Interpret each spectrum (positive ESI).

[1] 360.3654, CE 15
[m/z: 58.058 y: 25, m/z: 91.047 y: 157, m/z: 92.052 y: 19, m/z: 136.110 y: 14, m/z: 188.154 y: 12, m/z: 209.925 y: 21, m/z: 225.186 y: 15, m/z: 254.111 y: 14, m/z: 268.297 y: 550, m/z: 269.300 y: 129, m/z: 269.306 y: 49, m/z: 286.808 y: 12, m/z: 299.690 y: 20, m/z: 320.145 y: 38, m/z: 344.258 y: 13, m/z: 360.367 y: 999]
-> Candidate ion formulas, none certain: C25H46N+ (score 0.16, explains 32%). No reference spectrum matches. tR 3 s.

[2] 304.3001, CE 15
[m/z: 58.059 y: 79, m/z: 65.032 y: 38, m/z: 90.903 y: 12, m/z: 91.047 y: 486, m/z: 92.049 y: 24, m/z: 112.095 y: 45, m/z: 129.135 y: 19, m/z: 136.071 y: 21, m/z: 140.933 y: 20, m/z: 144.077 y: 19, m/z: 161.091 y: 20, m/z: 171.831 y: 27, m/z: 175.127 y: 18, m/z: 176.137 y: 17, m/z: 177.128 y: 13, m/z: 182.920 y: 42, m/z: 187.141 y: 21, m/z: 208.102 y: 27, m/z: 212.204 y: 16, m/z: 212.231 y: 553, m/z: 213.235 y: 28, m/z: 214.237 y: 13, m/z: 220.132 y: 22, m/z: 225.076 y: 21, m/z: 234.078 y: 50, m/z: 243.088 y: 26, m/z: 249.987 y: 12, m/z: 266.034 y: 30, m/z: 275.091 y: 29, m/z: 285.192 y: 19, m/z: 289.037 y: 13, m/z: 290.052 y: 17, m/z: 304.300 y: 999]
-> The ion is C21H38N+. This scan alone may not settle the call. Some main peaks are unassigned, so the spectrum may be mixed. tR 3 s.

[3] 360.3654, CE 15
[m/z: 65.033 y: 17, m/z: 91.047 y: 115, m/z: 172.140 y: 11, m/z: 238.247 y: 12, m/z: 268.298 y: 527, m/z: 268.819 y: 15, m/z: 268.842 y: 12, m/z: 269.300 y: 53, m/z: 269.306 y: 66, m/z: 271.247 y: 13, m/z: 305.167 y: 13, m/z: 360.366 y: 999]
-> Candidate ion formulas, none certain: C25H46N+ (score 0.12, explains 31%). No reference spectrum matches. tR 4 s.

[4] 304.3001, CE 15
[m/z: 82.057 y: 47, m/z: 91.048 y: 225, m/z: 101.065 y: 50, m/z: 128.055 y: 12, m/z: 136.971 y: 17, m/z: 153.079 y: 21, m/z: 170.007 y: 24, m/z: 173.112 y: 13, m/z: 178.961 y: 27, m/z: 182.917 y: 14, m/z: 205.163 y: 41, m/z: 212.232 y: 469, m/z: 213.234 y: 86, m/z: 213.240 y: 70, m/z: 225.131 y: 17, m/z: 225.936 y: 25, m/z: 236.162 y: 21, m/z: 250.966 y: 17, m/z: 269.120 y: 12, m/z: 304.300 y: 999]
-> The ion is C21H38N+. This scan alone may not settle the call. tR 4 s.

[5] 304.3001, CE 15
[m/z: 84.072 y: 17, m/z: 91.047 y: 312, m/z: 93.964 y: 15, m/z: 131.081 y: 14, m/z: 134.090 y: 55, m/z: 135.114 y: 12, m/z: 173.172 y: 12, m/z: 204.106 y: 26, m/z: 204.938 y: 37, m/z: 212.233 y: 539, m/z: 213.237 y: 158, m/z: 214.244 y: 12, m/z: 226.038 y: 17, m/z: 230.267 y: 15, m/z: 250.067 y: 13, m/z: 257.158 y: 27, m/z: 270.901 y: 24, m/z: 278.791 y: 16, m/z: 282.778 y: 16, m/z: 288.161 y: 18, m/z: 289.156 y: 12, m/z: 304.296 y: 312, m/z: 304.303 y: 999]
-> The ion is C21H38N+. This scan alone may not settle the call. tR 5 s.

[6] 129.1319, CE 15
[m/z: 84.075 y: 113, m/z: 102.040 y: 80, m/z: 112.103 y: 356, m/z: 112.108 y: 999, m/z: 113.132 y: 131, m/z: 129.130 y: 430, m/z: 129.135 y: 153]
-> Mass differences fit C2H7N to 84.075. No formula scored well. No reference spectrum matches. tR 5 s.

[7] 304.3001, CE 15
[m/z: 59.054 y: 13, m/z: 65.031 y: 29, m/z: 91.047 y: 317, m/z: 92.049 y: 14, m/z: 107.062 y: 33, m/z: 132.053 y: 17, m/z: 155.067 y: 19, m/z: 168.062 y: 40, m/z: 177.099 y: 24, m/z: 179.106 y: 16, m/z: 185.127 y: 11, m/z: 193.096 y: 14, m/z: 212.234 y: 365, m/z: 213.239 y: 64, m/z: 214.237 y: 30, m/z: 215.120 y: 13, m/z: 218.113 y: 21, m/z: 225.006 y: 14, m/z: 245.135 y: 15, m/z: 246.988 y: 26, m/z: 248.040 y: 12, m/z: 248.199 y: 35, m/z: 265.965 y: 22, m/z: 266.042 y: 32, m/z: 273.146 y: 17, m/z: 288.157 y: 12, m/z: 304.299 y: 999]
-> The ion is C21H38N+. This scan alone may not settle the call. tR 6 s.

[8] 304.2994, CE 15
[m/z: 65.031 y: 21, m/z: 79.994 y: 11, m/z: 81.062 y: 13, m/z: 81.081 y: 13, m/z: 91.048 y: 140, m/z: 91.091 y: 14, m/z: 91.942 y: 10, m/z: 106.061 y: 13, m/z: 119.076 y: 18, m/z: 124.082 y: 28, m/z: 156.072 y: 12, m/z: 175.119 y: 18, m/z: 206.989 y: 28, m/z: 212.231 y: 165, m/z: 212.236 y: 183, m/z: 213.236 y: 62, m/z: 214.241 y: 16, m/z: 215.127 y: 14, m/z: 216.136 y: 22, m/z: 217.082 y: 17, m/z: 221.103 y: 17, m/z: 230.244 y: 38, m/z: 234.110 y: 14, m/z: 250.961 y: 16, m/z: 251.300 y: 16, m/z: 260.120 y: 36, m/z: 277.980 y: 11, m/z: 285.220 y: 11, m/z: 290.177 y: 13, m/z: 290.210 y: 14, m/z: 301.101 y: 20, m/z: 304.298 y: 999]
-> Tentatively Benzododecinium, CCCCCCCCCCCC[N+](C)(C)Cc1ccccc1 or a related isomer (C21H38N, [M]+). tR 7 s.

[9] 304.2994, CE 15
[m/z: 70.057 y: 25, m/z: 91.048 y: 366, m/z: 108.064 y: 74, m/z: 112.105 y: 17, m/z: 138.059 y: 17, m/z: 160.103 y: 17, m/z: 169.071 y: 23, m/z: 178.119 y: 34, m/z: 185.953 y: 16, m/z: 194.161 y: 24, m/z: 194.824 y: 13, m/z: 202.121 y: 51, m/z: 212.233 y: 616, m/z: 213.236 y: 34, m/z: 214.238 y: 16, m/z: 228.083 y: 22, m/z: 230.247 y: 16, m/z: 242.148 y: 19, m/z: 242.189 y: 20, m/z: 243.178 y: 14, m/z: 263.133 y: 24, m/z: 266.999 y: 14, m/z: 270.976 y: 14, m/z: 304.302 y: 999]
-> The ion is C21H38N+. This scan alone may not settle the call. tR 8 s.

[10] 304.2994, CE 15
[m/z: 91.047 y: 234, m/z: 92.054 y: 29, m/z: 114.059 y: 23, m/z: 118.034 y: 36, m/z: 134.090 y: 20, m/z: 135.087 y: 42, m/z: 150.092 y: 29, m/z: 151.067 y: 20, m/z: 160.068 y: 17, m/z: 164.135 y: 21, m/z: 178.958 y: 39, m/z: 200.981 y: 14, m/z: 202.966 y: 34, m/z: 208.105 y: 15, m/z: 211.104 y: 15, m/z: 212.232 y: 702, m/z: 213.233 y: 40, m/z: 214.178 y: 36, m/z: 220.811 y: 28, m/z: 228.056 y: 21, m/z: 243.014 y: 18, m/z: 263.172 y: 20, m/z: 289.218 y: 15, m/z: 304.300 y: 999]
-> The ion is C21H38N+. This scan alone may not settle the call. tR 9 s.

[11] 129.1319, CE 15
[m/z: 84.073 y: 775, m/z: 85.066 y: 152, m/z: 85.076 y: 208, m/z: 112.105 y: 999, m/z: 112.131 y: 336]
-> Mass differences fit NH3 to 112.105, C2H7N to 84.073. No formula scored well. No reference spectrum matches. tR 10 s.

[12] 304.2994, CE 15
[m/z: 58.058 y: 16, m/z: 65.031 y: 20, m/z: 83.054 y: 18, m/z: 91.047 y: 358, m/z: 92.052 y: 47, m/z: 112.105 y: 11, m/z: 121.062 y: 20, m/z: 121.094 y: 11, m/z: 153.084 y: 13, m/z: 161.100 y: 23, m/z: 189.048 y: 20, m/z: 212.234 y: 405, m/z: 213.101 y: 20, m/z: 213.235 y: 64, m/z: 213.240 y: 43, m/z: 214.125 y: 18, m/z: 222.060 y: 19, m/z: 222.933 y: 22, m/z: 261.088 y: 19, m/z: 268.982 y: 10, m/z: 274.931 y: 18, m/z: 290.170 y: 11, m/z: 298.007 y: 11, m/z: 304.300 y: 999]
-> Benzododecinium, CCCCCCCCCCCC[N+](C)(C)Cc1ccccc1 or a close isomer (C21H38N, [M]+). tR 10 s.

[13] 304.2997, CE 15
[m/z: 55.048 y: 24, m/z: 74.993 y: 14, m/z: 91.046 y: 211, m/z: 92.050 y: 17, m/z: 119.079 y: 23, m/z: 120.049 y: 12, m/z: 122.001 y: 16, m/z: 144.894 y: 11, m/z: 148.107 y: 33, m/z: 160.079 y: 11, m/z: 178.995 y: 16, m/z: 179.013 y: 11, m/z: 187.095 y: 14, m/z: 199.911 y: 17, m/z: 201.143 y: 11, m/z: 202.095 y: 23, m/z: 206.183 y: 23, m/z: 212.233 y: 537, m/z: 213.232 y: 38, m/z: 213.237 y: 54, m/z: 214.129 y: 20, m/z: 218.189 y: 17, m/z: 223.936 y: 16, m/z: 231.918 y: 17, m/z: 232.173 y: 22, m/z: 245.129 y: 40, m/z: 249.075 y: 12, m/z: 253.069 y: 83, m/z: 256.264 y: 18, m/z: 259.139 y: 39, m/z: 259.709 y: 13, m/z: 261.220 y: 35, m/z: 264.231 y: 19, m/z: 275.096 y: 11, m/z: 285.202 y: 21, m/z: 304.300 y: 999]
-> The ion is C21H38N+. This scan alone may not settle the call. tR 11 s.

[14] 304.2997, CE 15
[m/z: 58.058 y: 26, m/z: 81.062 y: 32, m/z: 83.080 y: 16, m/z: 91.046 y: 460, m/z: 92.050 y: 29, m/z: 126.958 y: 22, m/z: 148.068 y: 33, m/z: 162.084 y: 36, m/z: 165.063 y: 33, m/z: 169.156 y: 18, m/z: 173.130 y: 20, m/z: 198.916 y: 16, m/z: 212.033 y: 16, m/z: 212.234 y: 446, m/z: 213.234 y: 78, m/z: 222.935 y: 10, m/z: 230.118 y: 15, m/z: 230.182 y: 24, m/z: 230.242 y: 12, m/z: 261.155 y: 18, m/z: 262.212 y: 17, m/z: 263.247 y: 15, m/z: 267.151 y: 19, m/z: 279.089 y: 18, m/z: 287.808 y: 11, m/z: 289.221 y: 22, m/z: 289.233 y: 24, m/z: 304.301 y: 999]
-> The ion is C21H38N+. tR 12 s.

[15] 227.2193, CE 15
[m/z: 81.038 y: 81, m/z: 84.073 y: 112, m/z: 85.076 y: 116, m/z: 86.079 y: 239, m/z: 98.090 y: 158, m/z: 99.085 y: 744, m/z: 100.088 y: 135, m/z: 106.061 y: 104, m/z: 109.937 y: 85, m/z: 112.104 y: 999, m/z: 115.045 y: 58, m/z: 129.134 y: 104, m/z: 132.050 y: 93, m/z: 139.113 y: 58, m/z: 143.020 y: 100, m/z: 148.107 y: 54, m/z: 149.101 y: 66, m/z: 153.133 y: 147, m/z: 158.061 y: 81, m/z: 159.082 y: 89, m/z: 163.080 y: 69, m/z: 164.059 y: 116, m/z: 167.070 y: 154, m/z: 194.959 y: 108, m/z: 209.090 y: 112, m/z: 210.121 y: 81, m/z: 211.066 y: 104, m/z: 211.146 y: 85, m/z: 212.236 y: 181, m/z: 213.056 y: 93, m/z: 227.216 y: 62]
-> No formula scored well. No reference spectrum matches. tR 12 s.

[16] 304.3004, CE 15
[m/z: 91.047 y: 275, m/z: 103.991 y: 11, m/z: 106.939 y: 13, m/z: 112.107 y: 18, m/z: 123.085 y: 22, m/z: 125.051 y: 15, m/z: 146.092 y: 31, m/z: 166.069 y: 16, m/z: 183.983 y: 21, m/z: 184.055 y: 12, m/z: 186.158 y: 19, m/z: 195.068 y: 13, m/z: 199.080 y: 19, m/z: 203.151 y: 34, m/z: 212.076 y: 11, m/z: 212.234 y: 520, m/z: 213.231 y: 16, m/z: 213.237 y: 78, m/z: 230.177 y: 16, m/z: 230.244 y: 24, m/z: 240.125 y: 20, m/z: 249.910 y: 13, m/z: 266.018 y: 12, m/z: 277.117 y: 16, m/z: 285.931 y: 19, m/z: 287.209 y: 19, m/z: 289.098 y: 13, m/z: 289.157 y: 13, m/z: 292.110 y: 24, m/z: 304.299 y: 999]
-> The ion is C21H38N+. This scan alone may not settle the call. tR 13 s.

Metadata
Instrument: Waters SYNAPT G2-S
